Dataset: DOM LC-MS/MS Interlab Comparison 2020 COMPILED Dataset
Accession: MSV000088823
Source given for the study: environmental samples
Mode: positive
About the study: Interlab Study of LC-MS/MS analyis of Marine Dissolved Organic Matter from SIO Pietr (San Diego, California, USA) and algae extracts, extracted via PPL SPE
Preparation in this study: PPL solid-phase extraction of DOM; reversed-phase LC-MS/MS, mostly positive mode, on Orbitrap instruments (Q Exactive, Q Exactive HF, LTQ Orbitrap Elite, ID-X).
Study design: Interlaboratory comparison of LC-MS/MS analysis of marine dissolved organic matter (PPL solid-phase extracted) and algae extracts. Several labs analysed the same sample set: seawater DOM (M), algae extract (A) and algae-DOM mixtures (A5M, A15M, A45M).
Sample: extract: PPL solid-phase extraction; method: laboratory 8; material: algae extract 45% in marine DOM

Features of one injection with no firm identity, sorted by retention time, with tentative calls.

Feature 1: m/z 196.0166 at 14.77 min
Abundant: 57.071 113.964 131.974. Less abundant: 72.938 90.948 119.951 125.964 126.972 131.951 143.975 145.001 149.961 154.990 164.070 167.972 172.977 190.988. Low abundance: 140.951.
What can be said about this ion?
Reads as inorganic or metal-containing ion.

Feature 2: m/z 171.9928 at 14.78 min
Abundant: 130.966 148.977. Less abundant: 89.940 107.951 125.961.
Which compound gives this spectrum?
Reads as inorganic or metal-containing ion.

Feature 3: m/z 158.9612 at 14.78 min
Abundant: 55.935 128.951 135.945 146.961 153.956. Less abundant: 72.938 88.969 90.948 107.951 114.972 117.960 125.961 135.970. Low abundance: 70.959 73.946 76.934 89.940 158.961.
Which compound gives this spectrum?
Reads as inorganic or metal-containing ion.

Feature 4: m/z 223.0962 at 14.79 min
Abundant: 149.023 [C8H5O3+ (loss of C4H10O)] 177.054 [C10H9O3+ (loss of C2H6O)] 199.996 205.122 223.096 [precursor]. Less abundant: 107.086 [C8H11+] 121.101 [C9H13+] 135.081 [C9H11O+ (loss of C3H4O3)] 149.060 [C9H9O2+ (loss of C3H6O2)] 149.096 [C10H13O+ (loss of C2H2O3)] 159.117 163.075 [C10H11O2+ (loss of C2H4O2)] 163.112 165.091 [C10H13O2+ (loss of C2H2O2)] 176.980 177.091 [C11H13O2+ (loss of CH2O2)] 177.127 205.086 [C12H13O3+ (loss of H2O)].
What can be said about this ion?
[M+H]+ of C12H14O4; a weak lead is Diethyl phthalate, CCOC(=O)c1ccccc1C(=O)OCC or something close to it.
Candidates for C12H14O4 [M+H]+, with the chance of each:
  Diethyl phthalate, CCOC(=O)c1ccccc1C(=O)OCC, p=35%
  something else, p=65%

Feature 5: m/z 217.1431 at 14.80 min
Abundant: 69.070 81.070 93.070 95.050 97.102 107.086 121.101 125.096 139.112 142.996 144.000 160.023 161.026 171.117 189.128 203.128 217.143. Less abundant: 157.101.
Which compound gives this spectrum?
By mass alone: 139.112 C9H15O+, 125.096 C8H13O+, 97.102 C7H13+, 81.070 C6H9+.

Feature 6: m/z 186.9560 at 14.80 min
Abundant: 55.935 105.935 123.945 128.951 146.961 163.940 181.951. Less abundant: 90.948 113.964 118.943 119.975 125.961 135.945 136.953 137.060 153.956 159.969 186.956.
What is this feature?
Reads as inorganic or metal-containing ion.

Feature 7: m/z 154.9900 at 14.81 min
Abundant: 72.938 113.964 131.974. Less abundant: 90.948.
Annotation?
Reads as inorganic or metal-containing ion.

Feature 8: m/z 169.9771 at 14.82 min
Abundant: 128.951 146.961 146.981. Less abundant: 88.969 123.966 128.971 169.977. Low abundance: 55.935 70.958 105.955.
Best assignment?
Reads as inorganic or metal-containing ion.

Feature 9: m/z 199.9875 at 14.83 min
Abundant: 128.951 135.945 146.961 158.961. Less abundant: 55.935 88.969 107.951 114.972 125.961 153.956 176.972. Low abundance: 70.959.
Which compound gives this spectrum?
Reads as inorganic or metal-containing ion.

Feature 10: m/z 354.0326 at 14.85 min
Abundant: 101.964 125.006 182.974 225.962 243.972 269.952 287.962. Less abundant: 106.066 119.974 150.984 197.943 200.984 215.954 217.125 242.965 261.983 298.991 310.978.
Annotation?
Reads as inorganic or metal-containing ion.

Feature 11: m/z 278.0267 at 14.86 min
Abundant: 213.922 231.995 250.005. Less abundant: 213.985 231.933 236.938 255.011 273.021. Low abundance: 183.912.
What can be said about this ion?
Reads as metal adduct ion.

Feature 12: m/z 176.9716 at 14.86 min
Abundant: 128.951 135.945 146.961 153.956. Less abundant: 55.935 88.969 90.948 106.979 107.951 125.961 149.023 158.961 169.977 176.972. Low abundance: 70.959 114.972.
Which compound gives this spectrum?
Reads as inorganic or metal-containing ion.

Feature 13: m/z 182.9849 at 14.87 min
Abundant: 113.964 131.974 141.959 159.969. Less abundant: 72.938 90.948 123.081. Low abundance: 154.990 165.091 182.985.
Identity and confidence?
Reads as inorganic or metal-containing ion.

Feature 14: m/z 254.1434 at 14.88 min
Abundant: 198.081 [C7H12N5S+ (loss of C4H8)] 254.143 [precursor]. Less abundant: 221.210. Low abundance: 212.946 222.076 223.166 230.956 236.072.
Best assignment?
[M+H]+ of C11H19N5S; a weak lead is Irgarol, CSc1nc(NC2CC2)nc(NC(C)(C)C)n1 or something close to it.
Candidates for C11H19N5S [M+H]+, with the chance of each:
  Irgarol, CSc1nc(NC2CC2)nc(NC(C)(C)C)n1, p=34%
  something else, p=66%

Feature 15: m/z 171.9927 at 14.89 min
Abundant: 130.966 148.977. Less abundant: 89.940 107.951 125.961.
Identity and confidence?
Reads as inorganic or metal-containing ion.
